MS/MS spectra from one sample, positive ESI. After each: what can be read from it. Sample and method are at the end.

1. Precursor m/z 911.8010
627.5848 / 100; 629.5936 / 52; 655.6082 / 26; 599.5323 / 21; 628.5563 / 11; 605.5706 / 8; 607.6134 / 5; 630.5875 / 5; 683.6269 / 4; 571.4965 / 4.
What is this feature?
Ion formula C57H108NaO6+; adduct and structure open. A better scan would help confirm this. Observed at 1775 s.

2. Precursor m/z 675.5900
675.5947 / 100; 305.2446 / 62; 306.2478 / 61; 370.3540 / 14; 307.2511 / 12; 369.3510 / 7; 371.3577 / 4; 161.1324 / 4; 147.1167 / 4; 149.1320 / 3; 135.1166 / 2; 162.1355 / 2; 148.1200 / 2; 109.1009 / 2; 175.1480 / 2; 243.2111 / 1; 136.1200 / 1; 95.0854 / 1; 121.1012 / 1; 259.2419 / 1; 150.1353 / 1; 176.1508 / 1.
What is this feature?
By mass alone: 161.1324 C12H17+, 147.1167 C11H15+. Formula: undetermined. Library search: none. Observed at 1769 s.

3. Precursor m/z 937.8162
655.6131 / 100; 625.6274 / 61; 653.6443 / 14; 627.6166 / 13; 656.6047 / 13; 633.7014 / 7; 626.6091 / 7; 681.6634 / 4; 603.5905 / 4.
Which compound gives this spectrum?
Ion formula C59H110NaO6+; adduct and structure open. A better scan would help confirm this. Observed at 1774 s.

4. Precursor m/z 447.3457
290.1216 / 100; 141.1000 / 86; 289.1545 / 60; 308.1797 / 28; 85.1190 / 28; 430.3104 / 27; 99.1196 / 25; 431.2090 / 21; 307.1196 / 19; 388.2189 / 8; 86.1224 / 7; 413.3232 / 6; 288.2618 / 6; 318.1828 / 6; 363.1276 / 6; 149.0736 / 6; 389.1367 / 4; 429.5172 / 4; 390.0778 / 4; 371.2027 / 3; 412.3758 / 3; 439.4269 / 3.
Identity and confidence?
Ion formula probably C28H47O4+. A better scan would help confirm this. Some main peaks are unassigned, so the spectrum may be mixed. Observed at 1801 s.

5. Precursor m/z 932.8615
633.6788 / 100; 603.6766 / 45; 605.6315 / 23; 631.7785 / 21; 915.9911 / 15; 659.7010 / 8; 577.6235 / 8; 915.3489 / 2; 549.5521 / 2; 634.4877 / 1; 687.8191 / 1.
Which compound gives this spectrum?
Ion formula probably C59H114NO6+. Observed at 1772 s.

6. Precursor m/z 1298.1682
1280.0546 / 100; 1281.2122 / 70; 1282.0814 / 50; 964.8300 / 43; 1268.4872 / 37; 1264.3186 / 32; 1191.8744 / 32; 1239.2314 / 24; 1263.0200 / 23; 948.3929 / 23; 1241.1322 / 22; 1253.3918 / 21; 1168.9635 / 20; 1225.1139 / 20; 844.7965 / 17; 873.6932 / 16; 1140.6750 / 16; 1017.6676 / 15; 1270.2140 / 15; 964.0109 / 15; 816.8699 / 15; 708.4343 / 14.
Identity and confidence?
Ion formula probably C90H153O4+. Another ion of the same compound would help confirm this. Observed at 1770 s.

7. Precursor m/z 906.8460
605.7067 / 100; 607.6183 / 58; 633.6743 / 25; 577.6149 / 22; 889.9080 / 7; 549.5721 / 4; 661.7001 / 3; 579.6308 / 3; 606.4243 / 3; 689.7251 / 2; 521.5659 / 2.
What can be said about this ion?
Ion formula probably C57H112NO6+. A better scan would help confirm this. Observed at 1774 s.

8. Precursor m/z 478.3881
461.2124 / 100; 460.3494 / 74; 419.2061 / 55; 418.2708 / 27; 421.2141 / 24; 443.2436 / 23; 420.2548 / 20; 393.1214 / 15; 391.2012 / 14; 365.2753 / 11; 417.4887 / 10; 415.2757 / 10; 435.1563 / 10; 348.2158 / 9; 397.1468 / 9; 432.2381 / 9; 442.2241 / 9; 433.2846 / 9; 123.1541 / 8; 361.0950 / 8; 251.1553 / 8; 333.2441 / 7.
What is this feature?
Ion formula probably C29H52NO4+. A better scan would help confirm this. Observed at 1796 s.

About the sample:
Species: Homo sapiens
Mass spectrometer: LTQ Velos ETD
Sample metadata: method: LC-MS/MS lipidomics, positive mode; material: blood plasma
Title: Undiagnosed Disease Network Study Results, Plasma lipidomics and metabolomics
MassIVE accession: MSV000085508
